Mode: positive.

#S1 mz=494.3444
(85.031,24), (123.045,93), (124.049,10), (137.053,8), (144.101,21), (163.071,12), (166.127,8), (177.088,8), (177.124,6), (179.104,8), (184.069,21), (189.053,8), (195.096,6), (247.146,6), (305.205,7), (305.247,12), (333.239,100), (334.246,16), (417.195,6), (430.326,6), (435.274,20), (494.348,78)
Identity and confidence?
Best ion formula, uncertain: C28H48NO6+. A better scan would help confirm this. RT = 372 s

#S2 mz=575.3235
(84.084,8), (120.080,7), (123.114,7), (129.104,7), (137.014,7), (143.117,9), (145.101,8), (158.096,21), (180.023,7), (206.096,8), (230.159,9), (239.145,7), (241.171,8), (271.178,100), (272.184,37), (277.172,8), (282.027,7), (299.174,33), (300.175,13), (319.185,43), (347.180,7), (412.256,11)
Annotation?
Low-mass fragments fit 158.096 C11H12N+, 145.101 C11H13+. Formula: undetermined. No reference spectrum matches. RT = 359 s

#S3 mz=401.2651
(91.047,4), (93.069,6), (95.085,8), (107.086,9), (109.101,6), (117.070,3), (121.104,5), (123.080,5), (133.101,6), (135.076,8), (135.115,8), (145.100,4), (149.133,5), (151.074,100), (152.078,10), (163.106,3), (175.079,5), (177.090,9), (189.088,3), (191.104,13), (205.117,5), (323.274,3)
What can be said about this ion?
The ion is C25H37O4+. A better scan would help confirm this. Some main peaks are unassigned, so the spectrum may be mixed. RT = 435 s

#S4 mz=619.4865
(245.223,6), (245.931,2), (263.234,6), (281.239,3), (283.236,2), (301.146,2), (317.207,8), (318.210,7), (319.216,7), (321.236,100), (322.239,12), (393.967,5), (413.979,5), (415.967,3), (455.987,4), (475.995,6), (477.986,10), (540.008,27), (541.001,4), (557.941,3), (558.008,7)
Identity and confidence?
Best ion formula, uncertain: C36H68NaO6+. A better scan would help confirm this. Some main peaks are unassigned, so the spectrum may be mixed. RT = 414 s

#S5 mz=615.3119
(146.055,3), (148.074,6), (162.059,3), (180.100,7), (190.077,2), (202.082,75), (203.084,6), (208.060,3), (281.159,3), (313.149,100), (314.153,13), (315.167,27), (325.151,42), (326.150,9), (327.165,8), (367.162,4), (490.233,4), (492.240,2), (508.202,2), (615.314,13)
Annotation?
[M+Na]+ of C33H44N4O6; best candidate, uncertain: Urobilinogen, CCC1=C(C)C(Cc2[nH]c(Cc3[nH]c(CC4NC(=O)C(C)=C4CC)c(C)c3CCC(=O)O)c(CCC(=O)O)c2C)NC1=O. (p = 0.56). RT = 338 s.
Possible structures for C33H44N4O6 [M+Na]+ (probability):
Urobilinogen, CCC1=C(C)C(Cc2[nH]c(Cc3[nH]c(CC4NC(=O)C(C)=C4CC)c(C)c3CCC(=O)O)c(CCC(=O)O)c2C)NC1=O (56%)
CCC1=C(C)C(Cc2[nH]c(Cc3[nH]c(CC4NC(=O)C(CC)=C4C)c(C)c3CCC(=O)O)c(CCC(=O)O)c2C)NC1=O (16%)
not listed (28%)
Assigned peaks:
m/z 148.074 C7H11NNaO+
m/z 615.314 C33H44N4NaO6+ precursor

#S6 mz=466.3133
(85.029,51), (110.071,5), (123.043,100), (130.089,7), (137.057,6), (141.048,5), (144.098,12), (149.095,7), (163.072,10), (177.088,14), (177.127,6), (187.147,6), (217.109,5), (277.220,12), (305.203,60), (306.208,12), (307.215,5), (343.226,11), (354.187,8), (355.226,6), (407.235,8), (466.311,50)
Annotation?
Best ion formula, uncertain: C26H44NO6+. (p = 0.56). RT = 337 s.
Assigned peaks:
m/z 85.029 C4H5O2+
m/z 123.043 C7H7O2+
m/z 149.095 C10H13O+
m/z 177.127 C12H17O+
m/z 187.147 C14H19+
m/z 355.226 C23H31O3+
m/z 466.311 C26H44NO6+ precursor

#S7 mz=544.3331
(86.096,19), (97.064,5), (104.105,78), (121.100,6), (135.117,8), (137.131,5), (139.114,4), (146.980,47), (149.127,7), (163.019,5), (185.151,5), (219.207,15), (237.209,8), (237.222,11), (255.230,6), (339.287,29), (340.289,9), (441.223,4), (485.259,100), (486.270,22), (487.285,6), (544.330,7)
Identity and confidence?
Ion C26H52NNaO7P+, likely [M+Na]+ of C26H52NO7P; structure open. (p = 0.92). RT = 411 s.
Assigned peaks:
m/z 86.096 C5H12N+
m/z 97.064 C6H9O+
m/z 121.100 C9H13+
m/z 135.117 C10H15+
m/z 146.980 C2H5NaO4P+
m/z 237.222 C16H29O+
m/z 255.230 C16H31O2+
m/z 485.259 C23H43NaO7P+ (loss of C3H9N)
m/z 544.330 C26H52NNaO7P+ precursor

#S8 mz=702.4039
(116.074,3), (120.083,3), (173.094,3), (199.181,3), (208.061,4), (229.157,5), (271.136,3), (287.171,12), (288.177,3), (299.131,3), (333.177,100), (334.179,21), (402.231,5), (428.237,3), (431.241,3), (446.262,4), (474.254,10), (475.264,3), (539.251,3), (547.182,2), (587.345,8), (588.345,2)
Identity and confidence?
Formula: undetermined. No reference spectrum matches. RT = 346 s

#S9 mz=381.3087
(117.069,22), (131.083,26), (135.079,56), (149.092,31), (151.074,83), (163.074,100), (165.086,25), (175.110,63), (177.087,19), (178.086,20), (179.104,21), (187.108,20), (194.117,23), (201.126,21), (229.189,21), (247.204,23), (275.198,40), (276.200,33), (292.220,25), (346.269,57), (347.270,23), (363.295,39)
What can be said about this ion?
Best ion formula, uncertain: C22H41N2O3+. (p = 0.55). RT = 337 s.
Assigned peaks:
m/z 117.069 C9H9+
m/z 135.079 C9H11O+
m/z 149.092 C5H13N2O3+
m/z 151.074 C9H11O2+
m/z 163.074 C10H11O2+
m/z 178.086 C10H12NO2+
m/z 187.108 C8H15N2O3+
m/z 194.117 C11H16NO2+
m/z 201.126 C14H17O+
m/z 229.189 C12H25N2O2+
m/z 247.204 C17H27O+

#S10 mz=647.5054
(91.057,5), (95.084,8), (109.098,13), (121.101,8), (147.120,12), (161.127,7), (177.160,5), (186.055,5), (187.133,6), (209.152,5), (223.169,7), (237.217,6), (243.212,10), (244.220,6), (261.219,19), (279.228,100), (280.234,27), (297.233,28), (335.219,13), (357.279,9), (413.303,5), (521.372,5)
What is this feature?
Best ion formula, uncertain: C36H71O9+. A better scan would help confirm this. Some main peaks are unassigned, so the spectrum may be mixed. RT = 371 s

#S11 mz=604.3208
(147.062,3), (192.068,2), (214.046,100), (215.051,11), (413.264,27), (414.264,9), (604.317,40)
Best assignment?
Best ion formula, uncertain: C34H47NNaO7+. (p = 0.64). RT = 380 s.
Possible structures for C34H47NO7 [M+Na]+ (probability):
CC(CCC(=O)O)C1CCC2C3C(O)CC4CC(OC(=O)CC5C(=O)Nc6ccccc65)CCC4(C)C3CC(O)C12C (in silico) (23%)
not listed (77%)
Assigned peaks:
m/z 214.046 C10H9NNaO3+
m/z 413.264 C24H38NaO4+
m/z 604.317 C34H47NNaO7+ precursor

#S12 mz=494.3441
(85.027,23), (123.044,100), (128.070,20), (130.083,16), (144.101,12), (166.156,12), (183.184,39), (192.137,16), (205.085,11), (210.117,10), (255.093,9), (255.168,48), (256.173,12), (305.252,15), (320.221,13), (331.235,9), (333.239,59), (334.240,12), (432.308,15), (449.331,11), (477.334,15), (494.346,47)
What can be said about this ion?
Best ion formula, uncertain: C28H48NO6+. RT = 341 s

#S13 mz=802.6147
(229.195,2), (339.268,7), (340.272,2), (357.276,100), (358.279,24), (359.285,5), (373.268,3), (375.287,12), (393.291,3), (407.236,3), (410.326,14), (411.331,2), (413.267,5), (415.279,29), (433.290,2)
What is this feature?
Best ion formula, uncertain: C48H84NO8+. This ion alone may not settle the call. (p = 0.55). RT = 373 s.
Assigned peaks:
m/z 339.268 C24H35O+
m/z 357.276 C24H37O2+
m/z 375.287 C24H39O3+
m/z 410.326 C24H44NO4+
m/z 413.267 C26H37O4+

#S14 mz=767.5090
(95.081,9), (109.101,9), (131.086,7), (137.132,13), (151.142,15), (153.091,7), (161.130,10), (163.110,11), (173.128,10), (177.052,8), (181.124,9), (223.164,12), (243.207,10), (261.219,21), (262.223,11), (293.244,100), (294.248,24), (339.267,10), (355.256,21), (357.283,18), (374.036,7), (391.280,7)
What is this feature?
Low-mass fragments fit 137.132 C10H17+, 131.086 C10H11+, 109.101 C8H13+. Formula: undetermined. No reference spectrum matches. RT = 351 s

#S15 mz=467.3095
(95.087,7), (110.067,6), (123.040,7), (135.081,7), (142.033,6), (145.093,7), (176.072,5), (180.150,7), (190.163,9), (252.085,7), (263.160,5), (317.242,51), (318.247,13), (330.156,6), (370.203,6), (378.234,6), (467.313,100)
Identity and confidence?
Low-mass fragments fit 135.081 C9H11O+, 95.087 C7H11+. Formula: undetermined. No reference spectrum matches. RT = 437 s

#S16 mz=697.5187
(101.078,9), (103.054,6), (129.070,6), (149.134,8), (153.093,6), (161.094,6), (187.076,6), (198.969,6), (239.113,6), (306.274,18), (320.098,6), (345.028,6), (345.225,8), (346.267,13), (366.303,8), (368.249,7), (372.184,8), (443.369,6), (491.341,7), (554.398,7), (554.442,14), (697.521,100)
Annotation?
Best ion formula, uncertain: C37H75N2NaO6P+. This ion alone may not settle the call. (p = 0.51). RT = 447 s.
Assigned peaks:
m/z 103.054 C8H7+
m/z 129.070 C10H9+
m/z 161.094 C9H14NaO+
m/z 187.076 C12H11O2+
m/z 306.274 C18H37NNaO+
m/z 554.398 C29H58NNaO5P+
m/z 697.521 C37H75N2NaO6P+ precursor

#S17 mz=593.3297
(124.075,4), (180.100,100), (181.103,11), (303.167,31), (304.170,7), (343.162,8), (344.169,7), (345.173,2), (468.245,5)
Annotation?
[M+H]+ of C33H44N4O6; best candidate, uncertain: Urobilinogen, CCC1=C(C)C(Cc2[nH]c(Cc3[nH]c(CC4NC(=O)C(C)=C4CC)c(C)c3CCC(=O)O)c(CCC(=O)O)c2C)NC1=O. (p = 0.65). RT = 334 s.
Possible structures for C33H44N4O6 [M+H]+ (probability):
Urobilinogen, CCC1=C(C)C(Cc2[nH]c(Cc3[nH]c(CC4NC(=O)C(C)=C4CC)c(C)c3CCC(=O)O)c(CCC(=O)O)c2C)NC1=O (65%)
CCC1=C(C)C(Cc2[nH]c(Cc3[nH]c(CC4NC(=O)C(CC)=C4C)c(C)c3CCC(=O)O)c(CCC(=O)O)c2C)NC1=O (6%)
not listed (29%)
Assigned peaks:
m/z 124.075 C7H10NO+
m/z 303.167 C12H23N4O5+
m/z 468.245 C26H34N3O5+

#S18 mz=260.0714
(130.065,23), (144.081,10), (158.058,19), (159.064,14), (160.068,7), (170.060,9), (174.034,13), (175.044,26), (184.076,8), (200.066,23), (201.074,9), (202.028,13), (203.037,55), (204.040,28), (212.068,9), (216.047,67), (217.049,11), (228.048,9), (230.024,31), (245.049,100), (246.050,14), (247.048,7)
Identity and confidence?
Ion C14H14NO2S+, likely [M+H]+ of C14H13NO2S; structure open. (p = 0.85). RT = 374 s.
Assigned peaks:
m/z 130.065 C9H8N+
m/z 144.081 C10H10N+
m/z 170.060 C11H8NO+ (loss of C3H6OS)
m/z 184.076 C12H10NO+ (loss of C2H4OS)
m/z 201.074 C13H13S+ (loss of CHNO2)
m/z 216.047 C12H10NOS+ (loss of C2H4O)
m/z 228.048 C13H10NOS+ (loss of CH4O)

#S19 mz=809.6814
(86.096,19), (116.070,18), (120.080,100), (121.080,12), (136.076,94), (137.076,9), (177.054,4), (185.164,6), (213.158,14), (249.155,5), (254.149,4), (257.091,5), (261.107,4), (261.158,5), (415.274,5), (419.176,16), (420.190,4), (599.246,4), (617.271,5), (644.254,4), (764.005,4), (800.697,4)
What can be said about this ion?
Low-mass fragments fit 116.070 C5H10NO2+, 86.096 C5H12N+. Often a marker: 86.096 (leucine or isoleucine immonium); isomers are possible. Formula: undetermined. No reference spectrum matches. RT = 345 s

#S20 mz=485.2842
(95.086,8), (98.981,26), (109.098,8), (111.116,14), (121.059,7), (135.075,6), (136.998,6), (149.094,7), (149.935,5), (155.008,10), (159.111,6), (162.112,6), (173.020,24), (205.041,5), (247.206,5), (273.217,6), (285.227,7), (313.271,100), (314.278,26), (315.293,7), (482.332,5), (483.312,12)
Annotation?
Likely the lipid LPG 16:0 (C22H45O9P, [M+H]+). (p = 0.76). RT = 392 s.
Assigned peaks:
m/z 95.086 C7H11+
m/z 111.116 C8H15+
m/z 173.020 C3H10O6P+
m/z 247.206 C17H27O+
m/z 313.271 C19H37O3+

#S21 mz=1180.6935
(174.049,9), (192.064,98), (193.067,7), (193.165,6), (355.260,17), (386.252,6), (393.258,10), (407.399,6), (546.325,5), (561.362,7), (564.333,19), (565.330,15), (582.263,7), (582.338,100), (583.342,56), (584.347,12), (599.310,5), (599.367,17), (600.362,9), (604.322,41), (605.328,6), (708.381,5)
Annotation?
The ion is C68H98N3O14+. This ion alone may not settle the call. Some main peaks are unassigned, so the spectrum may be mixed. RT = 380 s

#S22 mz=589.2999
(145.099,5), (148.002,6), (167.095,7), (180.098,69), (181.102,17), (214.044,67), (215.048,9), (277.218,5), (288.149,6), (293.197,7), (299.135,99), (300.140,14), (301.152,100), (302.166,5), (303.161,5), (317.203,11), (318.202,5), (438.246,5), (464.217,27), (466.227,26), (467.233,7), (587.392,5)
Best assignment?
Ion C33H41N4O6+, likely [M+H]+ of C33H40N4O6; structure open. A better scan would help confirm this. (p = 0.76). RT = 423 s.
Possible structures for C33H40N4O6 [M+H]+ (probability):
C=CC1=C(C)C(Cc2[nH]c(Cc3[nH]c(CC4NC(=O)C(C)=C4C=C)c(C)c3CCC(=O)O)c(CCC(=O)O)c2C)NC1=O (18%)
not listed (82%)
Assigned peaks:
m/z 180.098 C5H14N3O4+
m/z 214.044 C7H8N3O5+
m/z 277.218 C18H29O2+
m/z 288.149 C19H18N3+
m/z 299.135 C12H19N4O5+
m/z 317.203 C22H25N2+
m/z 318.202 C14H28N3O5+
m/z 464.217 C26H30N3O5+

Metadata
Organism: Mus musculus
Instrument: maXis
Preparation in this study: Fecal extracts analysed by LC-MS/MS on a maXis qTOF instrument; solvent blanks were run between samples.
Time: before antibiotics
Treatment: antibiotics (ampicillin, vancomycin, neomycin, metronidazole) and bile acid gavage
Method: maXis qTOF, LC-MS/MS
Material: feces
Title: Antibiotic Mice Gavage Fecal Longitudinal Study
